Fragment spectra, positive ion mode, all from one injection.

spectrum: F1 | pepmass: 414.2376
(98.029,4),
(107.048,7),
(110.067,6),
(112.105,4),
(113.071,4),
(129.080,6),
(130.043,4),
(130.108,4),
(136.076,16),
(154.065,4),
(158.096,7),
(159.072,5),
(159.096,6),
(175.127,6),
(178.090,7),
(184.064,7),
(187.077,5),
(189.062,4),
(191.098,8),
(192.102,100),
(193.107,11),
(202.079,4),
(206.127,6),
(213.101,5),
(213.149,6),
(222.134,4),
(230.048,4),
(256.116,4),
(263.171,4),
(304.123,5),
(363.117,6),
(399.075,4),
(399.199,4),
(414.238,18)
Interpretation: C23H32N3O4+; most likely C23H31N3O4 as [M+H]+. No structure assigned. Retention time: 151 s.
Peak formulas, by exact mass: 107.048 C7H7O+; 113.071 C5H9N2O+; 136.076 C8H10NO+; 158.096 C11H12N+; 192.102 C11H14NO2+; 206.127 C11H16N3O+; 213.101 C13H13N2O+; 213.149 C12H21O3+; 414.238 C23H32N3O4+ (precursor)

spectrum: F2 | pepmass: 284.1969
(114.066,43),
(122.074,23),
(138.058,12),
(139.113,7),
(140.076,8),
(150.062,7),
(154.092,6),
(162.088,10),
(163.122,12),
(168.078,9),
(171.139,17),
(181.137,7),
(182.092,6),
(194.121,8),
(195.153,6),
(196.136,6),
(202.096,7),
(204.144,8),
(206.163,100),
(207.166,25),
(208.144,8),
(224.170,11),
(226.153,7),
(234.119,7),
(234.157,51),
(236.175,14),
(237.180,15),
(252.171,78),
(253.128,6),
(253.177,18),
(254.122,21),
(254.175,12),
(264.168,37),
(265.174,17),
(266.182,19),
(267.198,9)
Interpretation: C14H26N3O3+; most likely C14H25N3O3 as [M+H]+. No structure assigned. Retention time: 224 s.

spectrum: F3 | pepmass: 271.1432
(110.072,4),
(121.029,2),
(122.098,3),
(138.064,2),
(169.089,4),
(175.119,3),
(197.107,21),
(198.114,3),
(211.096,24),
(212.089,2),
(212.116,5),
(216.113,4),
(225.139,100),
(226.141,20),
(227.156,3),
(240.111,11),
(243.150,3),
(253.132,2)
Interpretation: Formula candidates: C16H19N2O2+, score 0.92. The first would be C16H18N2O2 as [M+H]+. Assuming C16H19N2O2+: main product ions: 225.139 C15H17N2+, 197.107 C13H13N2+. Neutral losses: CH2O2 to 225.139. Retention time: 196 s.

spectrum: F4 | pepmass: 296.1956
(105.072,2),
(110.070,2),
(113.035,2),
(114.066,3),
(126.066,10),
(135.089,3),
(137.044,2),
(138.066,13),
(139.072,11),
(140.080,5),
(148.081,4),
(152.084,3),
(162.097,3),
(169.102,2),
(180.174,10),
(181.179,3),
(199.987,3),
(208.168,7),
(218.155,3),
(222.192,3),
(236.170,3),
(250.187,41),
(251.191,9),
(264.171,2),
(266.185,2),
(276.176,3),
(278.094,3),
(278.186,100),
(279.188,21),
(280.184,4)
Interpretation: C15H26N3O3+; most likely C15H25N3O3 as [M+H]+. No structure assigned. Retention time: 240 s.
Peak formulas, by exact mass: 126.066 C5H8N3O+; 138.066 C6H8N3O+; 140.080 C6H10N3O+; 180.174 C12H22N+; 208.168 C13H22NO+; 278.186 C15H24N3O2+

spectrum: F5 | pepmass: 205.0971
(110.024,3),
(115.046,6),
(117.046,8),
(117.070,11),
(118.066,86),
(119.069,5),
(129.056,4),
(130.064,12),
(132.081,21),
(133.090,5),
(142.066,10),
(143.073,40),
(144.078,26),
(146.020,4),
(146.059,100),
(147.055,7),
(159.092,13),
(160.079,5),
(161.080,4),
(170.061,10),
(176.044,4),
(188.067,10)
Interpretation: C11H13N2O2+; most likely C11H12N2O2 as [M+H]+. No structure assigned. This scan alone may not settle the call. Retention time: 45 s.
Ranked candidates for C11H12N2O2 [M+H]+: Tryptophan, NC(Cc1c[nH]c2ccccc12)C(=O)O: 18%; other: 82%
Peak formulas, by exact mass: 117.070 C9H9+; 130.064 C9H8N+; 132.081 C9H10N+; 143.073 C10H9N+•; 146.059 C9H8NO+; 147.055 C8H7N2O+; 159.092 C10H11N2+

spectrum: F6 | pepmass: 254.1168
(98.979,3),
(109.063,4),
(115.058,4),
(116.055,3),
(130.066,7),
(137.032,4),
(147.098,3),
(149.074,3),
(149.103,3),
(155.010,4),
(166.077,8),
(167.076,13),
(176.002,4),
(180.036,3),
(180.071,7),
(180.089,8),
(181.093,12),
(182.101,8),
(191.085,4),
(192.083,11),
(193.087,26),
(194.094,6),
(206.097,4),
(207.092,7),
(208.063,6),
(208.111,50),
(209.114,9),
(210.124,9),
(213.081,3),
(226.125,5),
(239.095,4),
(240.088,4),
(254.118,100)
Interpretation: C16H16NO2+; most likely C16H15NO2 as [M+H]+. No structure assigned. Retention time: 124 s.

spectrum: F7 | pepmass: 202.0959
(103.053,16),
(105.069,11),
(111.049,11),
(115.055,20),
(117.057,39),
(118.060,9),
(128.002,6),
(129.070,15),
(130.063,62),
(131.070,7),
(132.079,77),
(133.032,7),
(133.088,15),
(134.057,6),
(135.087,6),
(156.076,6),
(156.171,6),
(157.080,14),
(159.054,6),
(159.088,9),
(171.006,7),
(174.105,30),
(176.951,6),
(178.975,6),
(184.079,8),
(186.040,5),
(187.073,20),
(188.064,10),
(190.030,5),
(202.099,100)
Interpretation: By mass alone: 129.070 C10H9+, 105.069 C8H9+. Retention time: 147 s.

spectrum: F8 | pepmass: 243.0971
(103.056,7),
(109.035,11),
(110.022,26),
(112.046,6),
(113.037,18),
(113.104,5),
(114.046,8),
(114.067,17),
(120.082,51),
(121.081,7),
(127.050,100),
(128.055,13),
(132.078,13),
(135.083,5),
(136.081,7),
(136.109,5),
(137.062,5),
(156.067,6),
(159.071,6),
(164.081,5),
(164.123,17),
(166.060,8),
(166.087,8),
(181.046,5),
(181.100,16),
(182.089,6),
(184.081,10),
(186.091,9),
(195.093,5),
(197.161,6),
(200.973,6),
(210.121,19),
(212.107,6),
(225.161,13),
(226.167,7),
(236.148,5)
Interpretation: Ion formula probably C10H15N2O5+. This scan alone may not settle the call. Retention time: 34 s.

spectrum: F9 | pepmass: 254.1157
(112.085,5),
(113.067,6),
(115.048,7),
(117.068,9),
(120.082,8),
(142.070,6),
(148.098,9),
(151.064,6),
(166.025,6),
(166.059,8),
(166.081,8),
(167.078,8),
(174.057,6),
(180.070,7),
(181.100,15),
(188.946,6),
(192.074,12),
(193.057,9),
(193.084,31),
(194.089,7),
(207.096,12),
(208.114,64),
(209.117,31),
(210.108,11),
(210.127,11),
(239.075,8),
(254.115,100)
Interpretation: Ion formula probably C16H16NO2+. Retention time: 119 s.

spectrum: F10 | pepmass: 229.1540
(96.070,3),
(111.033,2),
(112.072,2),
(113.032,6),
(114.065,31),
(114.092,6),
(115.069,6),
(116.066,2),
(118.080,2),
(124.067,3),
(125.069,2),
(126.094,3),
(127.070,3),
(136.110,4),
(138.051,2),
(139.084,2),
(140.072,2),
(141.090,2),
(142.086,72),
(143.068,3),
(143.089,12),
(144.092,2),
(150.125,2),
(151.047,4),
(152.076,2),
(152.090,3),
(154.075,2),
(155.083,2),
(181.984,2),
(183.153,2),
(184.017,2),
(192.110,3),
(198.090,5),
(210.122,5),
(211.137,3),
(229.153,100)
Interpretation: Ion formula probably C11H21N2O3+. Retention time: 24 s.
Peak formulas, by exact mass: 114.092 C6H12NO+; 142.086 C7H12NO2+; 229.153 C11H21N2O3+ (precursor)

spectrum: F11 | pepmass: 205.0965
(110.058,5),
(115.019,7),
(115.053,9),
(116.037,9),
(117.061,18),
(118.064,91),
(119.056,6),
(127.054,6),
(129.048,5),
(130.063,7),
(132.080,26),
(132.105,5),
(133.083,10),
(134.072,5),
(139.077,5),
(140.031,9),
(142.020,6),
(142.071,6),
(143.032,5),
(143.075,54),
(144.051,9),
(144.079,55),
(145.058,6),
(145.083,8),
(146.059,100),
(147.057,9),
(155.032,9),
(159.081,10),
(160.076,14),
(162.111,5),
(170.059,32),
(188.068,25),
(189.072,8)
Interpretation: Tentatively Tryptophan, NC(Cc1c[nH]c2ccccc12)C(=O)O (C11H12N2O2, [M+H]+). Class: Indoles and derivatives. Retention time: 52 s.
Ranked candidates for C11H12N2O2 [M+H]+: Tryptophan, NC(Cc1c[nH]c2ccccc12)C(=O)O: 68%; other: 32%
Peak formulas, by exact mass: 115.053 C9H7+; 118.064 C8H8N+; 127.054 C10H7+; 130.063 C9H8N+; 132.080 C9H10N+; 144.079 C10H10N+; 146.059 C9H8NO+; 160.076 C10H10NO+; 170.059 C11H8NO+

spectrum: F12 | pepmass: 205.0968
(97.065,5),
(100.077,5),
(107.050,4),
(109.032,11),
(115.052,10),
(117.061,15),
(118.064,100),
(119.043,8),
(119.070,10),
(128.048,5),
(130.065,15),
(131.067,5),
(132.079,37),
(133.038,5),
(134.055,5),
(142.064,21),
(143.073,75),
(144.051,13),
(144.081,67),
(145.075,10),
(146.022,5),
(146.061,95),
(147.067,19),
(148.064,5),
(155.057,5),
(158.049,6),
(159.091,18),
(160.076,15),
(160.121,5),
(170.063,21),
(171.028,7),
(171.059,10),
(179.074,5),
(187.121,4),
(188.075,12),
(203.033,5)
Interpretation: Ion formula probably C11H13N2O2+. This scan alone may not settle the call. Retention time: 53 s.
Ranked candidates for C11H12N2O2 [M+H]+: Tryptophan, NC(Cc1c[nH]c2ccccc12)C(=O)O: 19%; other: 81%
Peak formulas, by exact mass: 97.065 C6H9O+; 118.064 C8H8N+; 128.048 C9H6N+; 130.065 C9H8N+; 133.038 C7H5N2O+; 142.064 C10H8N+; 143.073 C10H9N+•; 144.081 C10H10N+; 159.091 C10H11N2+

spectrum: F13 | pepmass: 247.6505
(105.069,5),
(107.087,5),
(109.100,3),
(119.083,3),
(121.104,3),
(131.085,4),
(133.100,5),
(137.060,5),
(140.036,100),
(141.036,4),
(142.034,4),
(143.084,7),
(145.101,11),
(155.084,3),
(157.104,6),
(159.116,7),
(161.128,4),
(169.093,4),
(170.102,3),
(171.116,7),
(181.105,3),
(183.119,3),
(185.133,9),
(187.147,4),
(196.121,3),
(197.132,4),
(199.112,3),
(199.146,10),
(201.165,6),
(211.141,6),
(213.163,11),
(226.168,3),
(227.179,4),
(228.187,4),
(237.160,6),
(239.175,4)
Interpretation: No confident match or formula. Retention time: 260 s.

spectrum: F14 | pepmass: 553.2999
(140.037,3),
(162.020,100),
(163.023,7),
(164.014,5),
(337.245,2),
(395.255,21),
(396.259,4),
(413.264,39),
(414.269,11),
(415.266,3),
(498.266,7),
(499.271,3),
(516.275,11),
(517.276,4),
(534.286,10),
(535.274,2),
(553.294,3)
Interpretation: Ion formula probably C29H45O10+. This scan alone may not settle the call. Some main peaks are unassigned, so the spectrum may be mixed. Retention time: 260 s.

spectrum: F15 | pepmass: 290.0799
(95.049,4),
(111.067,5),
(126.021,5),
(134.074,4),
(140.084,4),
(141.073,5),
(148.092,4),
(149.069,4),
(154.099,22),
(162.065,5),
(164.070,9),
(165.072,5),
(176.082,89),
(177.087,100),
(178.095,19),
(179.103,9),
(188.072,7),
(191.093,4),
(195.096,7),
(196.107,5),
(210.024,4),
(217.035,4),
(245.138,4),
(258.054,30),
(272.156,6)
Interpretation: Formula candidates: C10H16N3O5S+, score 0.19. Neutral losses: CH4O to 258.054. Retention time: 60 s.

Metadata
Source given for the study: animalia
Mass spectrometer: maXis
Preparation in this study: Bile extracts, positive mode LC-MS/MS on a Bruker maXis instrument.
Run details: material: bile; method: positive mode LC-MS/MS, maXis
Dataset: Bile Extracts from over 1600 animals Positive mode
Keywords: Bile Acids, Animals, Bile Salts
